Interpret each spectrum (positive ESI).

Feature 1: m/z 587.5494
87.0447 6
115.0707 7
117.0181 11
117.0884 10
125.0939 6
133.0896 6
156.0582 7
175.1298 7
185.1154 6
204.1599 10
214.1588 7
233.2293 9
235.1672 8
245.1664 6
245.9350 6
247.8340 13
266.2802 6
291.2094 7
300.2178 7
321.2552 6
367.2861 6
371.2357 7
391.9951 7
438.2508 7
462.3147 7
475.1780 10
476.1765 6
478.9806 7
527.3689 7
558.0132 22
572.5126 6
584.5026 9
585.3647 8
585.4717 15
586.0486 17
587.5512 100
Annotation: Best ion formula, uncertain: C36H72N2NaO2+. Another ion of the same compound would help confirm this. It comes off at 9.1 min.

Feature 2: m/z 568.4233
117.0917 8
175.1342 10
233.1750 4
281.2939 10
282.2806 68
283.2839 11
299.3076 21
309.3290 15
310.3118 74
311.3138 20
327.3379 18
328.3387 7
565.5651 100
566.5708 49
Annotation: Best ion formula, uncertain: C32H58NO7+. This scan alone may not settle the call. Some main peaks are unassigned, so the spectrum may be mixed. It comes off at 9.1 min.

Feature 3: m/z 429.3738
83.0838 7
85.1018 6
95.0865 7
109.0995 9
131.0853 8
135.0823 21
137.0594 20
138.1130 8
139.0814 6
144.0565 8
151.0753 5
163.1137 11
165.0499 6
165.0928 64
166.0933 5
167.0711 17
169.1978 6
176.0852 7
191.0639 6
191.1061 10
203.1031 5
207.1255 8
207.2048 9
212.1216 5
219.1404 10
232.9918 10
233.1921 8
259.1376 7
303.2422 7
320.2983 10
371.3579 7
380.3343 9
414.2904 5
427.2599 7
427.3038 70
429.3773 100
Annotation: Low-mass fragments fit 131.0853 C10H11+, 85.1018 C6H13+. It comes off at 9.1 min.

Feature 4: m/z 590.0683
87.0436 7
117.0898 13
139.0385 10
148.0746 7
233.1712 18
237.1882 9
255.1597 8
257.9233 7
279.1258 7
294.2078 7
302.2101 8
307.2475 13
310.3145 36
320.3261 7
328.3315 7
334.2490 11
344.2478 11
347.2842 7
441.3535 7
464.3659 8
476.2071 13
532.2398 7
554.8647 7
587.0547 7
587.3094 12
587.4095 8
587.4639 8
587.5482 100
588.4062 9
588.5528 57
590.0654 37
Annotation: Likely inorganic or metal-containing ion. This scan alone may not settle the call. Estimated probability 0.78. It comes off at 9.1 min.

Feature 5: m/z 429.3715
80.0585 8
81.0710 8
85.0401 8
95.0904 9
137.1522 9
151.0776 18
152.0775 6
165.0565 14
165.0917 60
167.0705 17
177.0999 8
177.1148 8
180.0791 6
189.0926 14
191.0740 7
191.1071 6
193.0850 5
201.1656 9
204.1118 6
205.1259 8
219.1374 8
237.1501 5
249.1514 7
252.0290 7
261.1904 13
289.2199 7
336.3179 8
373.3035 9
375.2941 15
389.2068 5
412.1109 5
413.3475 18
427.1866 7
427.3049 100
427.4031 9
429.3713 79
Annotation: Ion formula C29H49O2+; adduct and structure open. This scan alone may not settle the call. It comes off at 9.1 min.

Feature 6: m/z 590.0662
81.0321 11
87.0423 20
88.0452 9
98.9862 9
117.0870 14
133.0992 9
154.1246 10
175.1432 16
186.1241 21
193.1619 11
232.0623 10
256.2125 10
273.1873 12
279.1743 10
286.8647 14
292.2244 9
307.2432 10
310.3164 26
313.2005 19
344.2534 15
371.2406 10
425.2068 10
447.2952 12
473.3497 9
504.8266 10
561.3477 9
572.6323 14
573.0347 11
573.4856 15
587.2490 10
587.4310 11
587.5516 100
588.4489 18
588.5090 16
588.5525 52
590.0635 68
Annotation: Likely inorganic or metal-containing ion. This scan alone may not settle the call. Estimated probability 0.78. It comes off at 9.1 min.

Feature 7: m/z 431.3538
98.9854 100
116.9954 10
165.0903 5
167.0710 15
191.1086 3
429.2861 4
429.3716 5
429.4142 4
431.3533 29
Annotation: Best ion formula, uncertain: C28H47O3+. This scan alone may not settle the call. Some main peaks are unassigned, so the spectrum may be mixed. It comes off at 9.2 min.

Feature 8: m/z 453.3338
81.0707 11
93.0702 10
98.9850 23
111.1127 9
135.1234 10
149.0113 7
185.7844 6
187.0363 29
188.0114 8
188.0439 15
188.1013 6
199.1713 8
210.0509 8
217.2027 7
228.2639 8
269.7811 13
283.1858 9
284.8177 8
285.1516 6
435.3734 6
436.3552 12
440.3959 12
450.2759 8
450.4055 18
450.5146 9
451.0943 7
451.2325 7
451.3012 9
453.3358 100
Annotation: Best ion formula, uncertain: C30H45O3+. This scan alone may not settle the call. It comes off at 9.2 min.

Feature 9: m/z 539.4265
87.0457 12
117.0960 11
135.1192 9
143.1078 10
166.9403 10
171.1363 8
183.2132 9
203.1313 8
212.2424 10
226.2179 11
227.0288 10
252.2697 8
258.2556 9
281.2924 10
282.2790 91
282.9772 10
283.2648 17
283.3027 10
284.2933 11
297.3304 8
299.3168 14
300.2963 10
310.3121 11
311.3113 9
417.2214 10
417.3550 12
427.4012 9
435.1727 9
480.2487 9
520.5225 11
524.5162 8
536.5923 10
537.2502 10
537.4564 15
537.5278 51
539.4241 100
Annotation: Best ion formula, uncertain: C30H60NaO6+. Another ion of the same compound would help confirm this. Some main peaks are unassigned, so the spectrum may be mixed. It comes off at 9.2 min.

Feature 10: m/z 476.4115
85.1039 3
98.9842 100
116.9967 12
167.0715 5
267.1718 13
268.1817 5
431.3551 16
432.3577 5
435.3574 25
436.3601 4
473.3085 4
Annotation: Best ion formula, uncertain: C30H54NO3+. This scan alone may not settle the call. Some main peaks are unassigned, so the spectrum may be mixed. It comes off at 9.2 min.

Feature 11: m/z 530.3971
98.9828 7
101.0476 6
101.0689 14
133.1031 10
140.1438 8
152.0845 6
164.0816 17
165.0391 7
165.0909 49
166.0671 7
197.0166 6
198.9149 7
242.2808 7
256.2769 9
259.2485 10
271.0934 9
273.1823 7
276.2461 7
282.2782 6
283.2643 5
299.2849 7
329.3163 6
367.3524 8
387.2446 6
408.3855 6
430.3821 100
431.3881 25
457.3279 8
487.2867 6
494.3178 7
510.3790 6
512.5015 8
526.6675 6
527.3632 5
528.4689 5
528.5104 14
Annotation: Best ion formula, uncertain: C34H53NNaO2+. Another ion of the same compound would help confirm this. Estimated probability 0.89. It comes off at 9.2 min.
Annotated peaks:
  430.3821: C29H50O2+•
  283.2643: C18H35O2+
  282.2782: C18H36NO+
  273.1823: C16H26NaO2+
  165.0909: C10H13O2+
  140.1438: C9H18N+

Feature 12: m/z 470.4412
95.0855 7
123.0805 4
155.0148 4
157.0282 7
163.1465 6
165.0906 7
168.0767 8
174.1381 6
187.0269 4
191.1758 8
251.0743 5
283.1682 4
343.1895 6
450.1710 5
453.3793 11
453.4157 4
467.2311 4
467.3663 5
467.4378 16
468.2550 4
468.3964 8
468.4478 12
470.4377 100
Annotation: Neutral losses: NH3 to 453.4157. Low-mass fragments fit 123.0805 C8H11O+, 95.0855 C7H11+. It comes off at 9.2 min.

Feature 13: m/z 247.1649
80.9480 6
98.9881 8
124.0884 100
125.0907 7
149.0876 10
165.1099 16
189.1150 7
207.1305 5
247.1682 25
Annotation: Best ion formula, uncertain: C12H19N6+. This scan alone may not settle the call. It comes off at 9.3 min.

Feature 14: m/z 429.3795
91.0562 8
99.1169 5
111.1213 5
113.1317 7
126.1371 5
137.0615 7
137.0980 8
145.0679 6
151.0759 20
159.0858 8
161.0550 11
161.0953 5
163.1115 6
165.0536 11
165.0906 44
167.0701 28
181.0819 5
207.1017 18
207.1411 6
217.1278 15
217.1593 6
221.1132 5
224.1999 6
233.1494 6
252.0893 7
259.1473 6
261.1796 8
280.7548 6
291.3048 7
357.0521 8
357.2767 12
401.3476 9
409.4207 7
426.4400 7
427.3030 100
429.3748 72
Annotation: Low-mass fragments fit 151.0759 C9H11O2+, 113.1317 C8H17+, 99.1169 C7H15+. It comes off at 9.3 min.

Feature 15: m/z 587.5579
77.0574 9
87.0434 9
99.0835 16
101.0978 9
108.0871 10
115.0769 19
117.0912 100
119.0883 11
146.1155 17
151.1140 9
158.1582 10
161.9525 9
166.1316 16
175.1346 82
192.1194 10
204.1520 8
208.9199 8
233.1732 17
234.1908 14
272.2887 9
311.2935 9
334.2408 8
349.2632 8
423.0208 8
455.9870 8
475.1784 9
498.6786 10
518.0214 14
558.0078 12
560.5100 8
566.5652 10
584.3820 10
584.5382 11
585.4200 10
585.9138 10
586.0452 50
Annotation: Low-mass fragments fit 117.0912 C6H13O2+, 87.0434 C4H7O2+. It comes off at 9.3 min.

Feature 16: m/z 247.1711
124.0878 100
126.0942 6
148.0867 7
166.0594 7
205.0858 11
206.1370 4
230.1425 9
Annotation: Possibly a dimer of the ion at 124.0878. Formula candidates: C13H27O2S+, score 0.18. It comes off at 9.3 min.

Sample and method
Source: Homo sapiens
Mass spectrometer: maXis
Study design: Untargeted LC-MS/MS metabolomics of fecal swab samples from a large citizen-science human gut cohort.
This injection: material: feces; extract: 90% ethanol, resuspended in 50% methanol; clinical group: unhealthy (not otherwise specified)
Project: AmericanGut3K dataset
